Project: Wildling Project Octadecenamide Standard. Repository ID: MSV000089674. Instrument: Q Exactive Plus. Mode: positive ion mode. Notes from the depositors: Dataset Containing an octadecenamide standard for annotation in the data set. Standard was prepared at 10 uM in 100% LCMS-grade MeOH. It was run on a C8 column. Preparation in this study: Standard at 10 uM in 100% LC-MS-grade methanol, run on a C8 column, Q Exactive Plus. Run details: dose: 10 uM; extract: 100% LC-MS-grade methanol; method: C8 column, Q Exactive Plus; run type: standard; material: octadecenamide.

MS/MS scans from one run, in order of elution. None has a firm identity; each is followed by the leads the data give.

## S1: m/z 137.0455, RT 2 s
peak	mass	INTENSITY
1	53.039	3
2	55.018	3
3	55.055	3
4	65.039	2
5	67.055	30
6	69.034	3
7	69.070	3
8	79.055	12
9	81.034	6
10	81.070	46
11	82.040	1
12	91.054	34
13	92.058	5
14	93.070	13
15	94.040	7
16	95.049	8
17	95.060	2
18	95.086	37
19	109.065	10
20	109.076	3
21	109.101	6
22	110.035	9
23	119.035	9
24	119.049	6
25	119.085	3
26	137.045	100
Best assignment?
Fragments: 119.035 C5H3N4+, 110.035 C4H4N3O+, 94.040 C4H4N3+, 55.018 C3H3O+. Ion formula C5H5N4O+; adduct and structure open. Some main peaks are unassigned, so the spectrum may be mixed.

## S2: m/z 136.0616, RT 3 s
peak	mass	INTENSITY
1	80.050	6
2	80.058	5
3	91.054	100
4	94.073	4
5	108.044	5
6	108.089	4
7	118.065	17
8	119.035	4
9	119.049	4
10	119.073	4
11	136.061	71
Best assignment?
Ion formula C5H6N5+; adduct and structure open. Some main peaks are unassigned, so the spectrum may be mixed.

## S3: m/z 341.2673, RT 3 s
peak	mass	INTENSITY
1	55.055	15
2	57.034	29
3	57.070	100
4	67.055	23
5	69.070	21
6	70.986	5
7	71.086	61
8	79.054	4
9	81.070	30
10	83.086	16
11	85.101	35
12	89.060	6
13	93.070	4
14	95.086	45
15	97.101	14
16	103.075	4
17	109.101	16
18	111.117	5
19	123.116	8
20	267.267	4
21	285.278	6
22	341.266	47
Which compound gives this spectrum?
Ion formula probably C20H37O4+. The call may need more than this one scan.

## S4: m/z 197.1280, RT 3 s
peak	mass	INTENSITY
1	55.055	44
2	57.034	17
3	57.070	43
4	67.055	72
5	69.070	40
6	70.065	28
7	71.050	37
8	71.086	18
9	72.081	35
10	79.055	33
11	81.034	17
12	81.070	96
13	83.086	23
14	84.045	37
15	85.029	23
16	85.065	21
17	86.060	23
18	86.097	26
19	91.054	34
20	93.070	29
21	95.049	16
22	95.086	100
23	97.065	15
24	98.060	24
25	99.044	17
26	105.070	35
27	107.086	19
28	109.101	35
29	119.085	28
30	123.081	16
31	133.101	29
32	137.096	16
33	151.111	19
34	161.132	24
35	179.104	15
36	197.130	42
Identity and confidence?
Peaks explained: 95.086 C7H11+, 81.070 C6H9+, 67.055 C5H7+. Ion formula probably C10H17N2O2+.

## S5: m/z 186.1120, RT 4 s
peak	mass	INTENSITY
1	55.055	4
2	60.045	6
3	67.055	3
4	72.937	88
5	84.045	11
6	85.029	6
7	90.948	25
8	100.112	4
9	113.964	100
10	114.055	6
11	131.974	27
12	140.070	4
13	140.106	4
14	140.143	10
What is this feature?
Peaks explained: 84.045 C4H6NO+, 60.045 C2H6NO+. Ion formula probably C9H16NO3+. Some main peaks are unassigned, so the spectrum may be mixed.

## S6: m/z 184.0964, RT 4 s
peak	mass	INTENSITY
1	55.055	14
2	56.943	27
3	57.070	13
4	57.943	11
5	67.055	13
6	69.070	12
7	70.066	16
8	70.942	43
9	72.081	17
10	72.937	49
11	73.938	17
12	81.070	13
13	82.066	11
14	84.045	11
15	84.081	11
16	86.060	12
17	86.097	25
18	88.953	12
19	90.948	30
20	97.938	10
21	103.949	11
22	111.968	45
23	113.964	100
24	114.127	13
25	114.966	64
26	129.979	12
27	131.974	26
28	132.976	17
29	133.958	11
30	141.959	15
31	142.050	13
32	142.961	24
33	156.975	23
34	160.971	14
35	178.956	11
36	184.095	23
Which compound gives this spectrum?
Ion formula probably C9H14NO3+. The call may need more than this one scan. Some main peaks are unassigned, so the spectrum may be mixed.

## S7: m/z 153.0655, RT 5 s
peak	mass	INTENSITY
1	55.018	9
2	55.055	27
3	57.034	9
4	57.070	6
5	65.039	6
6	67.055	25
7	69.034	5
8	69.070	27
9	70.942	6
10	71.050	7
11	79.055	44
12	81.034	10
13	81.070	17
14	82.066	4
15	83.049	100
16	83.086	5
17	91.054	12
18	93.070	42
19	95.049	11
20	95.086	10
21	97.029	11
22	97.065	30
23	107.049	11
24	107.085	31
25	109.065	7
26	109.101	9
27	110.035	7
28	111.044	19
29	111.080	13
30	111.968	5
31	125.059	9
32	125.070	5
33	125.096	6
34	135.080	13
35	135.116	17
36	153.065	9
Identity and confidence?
Main product ions: 97.065 C6H9O+, 83.049 C5H7O+, 79.055 C6H7+. Likely formula C7H8N2O2 ([M+H]+, ion C7H9N2O2+).

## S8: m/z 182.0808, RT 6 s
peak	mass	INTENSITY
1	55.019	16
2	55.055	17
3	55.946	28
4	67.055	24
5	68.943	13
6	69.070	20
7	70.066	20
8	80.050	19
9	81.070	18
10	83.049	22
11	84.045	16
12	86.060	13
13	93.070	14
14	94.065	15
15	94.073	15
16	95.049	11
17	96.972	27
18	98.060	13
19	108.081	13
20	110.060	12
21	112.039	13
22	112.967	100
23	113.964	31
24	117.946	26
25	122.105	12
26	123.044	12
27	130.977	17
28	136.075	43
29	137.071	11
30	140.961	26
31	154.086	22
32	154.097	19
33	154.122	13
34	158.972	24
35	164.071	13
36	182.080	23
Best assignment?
Peaks explained: 136.075 C8H10NO+, 83.049 C5H7O+, 67.055 C5H7+. Ion formula probably C9H12NO3+.

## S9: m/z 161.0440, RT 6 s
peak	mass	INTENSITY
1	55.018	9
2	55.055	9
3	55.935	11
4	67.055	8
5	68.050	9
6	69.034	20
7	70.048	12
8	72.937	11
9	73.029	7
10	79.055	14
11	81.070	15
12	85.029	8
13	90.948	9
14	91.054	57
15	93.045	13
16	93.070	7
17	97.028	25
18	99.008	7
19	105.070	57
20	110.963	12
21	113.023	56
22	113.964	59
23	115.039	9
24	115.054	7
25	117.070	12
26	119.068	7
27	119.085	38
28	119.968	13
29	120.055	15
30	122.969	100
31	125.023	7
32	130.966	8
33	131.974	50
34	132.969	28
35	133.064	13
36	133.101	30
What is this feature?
Fragments: 113.023 C5H5O3+, 97.028 C5H5O2+. Ion formula probably C6H9O5+. Some main peaks are unassigned, so the spectrum may be mixed.

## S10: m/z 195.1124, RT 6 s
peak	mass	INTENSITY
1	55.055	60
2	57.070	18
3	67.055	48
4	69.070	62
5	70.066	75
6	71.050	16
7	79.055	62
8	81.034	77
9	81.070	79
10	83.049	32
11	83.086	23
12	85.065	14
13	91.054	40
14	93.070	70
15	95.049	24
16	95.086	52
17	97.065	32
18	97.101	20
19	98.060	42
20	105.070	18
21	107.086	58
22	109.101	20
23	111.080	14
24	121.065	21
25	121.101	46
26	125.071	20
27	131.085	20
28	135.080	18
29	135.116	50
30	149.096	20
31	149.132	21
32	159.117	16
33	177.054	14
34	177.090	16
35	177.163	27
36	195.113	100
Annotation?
Ion formula probably C10H15N2O2+. The call may need more than this one scan.

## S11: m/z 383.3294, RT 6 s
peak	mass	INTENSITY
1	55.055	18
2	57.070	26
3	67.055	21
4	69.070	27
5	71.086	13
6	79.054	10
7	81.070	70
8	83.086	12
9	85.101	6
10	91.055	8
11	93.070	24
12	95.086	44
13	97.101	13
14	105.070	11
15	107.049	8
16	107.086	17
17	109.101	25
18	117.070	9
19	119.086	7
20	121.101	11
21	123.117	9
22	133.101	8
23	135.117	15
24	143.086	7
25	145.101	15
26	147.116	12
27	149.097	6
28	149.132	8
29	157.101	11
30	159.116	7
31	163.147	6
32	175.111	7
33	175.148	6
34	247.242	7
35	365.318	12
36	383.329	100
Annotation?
Fragments: 95.086 C7H11+, 81.070 C6H9+, 69.070 C5H9+, 57.070 C4H9+. Tentatively 3,5-cholestadien-7-one, CC(C)CCCC(C)C1CCC2C3C(=O)C=C4C=CCCC4(C)C3CCC12C or a related isomer (C27H42O, [M+H]+). Likely class: Steroids and steroid derivatives.
Ranked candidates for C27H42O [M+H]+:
  3,5-cholestadien-7-one, CC(C)CCCC(C)C1CCC2C3C(=O)C=C4C=CCCC4(C)C3CCC12C: 0.41
  CC(C)CCCC(C)C1CCC2C3=CC=C4CC(=O)CCC4(C)C3CCC21C: 0.20
  CC(C)CCCC(C)C1CCC2C3=CC(=O)C4CC=CCC4(C)C3CCC21C: 0.06
  none of these: 0.33

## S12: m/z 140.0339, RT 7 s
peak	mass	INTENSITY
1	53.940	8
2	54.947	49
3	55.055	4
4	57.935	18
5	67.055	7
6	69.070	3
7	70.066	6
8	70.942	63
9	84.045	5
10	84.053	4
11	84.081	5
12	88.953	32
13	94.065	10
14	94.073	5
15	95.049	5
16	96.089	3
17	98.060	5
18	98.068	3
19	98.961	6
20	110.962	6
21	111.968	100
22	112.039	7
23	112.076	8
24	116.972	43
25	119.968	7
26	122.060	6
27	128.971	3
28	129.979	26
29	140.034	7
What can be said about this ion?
Fragments: 112.039 C5H6NO2+, 84.045 C4H6NO+. Ion formula probably C6H6NO3+. Some main peaks are unassigned, so the spectrum may be mixed.

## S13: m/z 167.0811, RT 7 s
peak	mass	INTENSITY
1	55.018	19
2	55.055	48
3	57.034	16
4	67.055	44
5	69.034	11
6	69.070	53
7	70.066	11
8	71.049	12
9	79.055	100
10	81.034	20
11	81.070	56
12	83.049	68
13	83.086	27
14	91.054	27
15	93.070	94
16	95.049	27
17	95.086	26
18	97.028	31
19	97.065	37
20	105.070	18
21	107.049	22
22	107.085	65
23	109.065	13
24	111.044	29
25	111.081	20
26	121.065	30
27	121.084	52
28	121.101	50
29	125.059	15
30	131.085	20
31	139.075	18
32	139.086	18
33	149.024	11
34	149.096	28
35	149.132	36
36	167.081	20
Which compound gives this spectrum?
Likely formula C8H10N2O2 ([M+H]+, ion C8H11N2O2+).

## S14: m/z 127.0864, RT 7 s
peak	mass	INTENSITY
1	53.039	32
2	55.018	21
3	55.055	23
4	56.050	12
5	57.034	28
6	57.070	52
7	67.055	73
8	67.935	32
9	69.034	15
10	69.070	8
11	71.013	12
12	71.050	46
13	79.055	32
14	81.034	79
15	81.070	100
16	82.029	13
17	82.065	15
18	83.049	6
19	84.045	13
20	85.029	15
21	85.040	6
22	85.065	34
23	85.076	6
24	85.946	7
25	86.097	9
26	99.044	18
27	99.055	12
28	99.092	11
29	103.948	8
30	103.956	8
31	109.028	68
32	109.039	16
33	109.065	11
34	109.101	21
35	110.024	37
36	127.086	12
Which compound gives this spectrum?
Main product ions: 81.034 C5H5O+, 71.050 C4H7O+, 67.055 C5H7+, 57.070 C4H9+. Likely formula C6H10N2O ([M+H]+, ion C6H11N2O+).

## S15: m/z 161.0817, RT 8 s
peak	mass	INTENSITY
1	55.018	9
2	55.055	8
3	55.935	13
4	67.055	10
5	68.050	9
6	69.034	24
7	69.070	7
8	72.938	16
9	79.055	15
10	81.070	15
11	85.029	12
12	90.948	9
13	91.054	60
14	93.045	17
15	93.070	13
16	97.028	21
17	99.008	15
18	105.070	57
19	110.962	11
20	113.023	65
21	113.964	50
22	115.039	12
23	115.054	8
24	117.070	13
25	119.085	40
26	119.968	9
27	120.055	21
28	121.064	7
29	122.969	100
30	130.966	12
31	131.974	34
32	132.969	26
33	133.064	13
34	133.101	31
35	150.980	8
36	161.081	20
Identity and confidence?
Ion formula probably C8H9N4+. The call may need more than this one scan. Some main peaks are unassigned, so the spectrum may be mixed.

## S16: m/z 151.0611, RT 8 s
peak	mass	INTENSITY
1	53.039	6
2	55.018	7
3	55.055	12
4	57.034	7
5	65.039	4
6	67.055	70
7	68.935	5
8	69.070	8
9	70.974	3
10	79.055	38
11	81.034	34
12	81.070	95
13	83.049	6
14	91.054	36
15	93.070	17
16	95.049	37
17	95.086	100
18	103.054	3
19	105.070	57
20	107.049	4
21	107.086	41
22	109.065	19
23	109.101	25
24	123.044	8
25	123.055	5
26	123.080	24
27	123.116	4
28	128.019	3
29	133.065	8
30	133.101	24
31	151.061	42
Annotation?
Likely formula C6H6N4O ([M+H]+, ion C6H7N4O+). Some main peaks are unassigned, so the spectrum may be mixed.
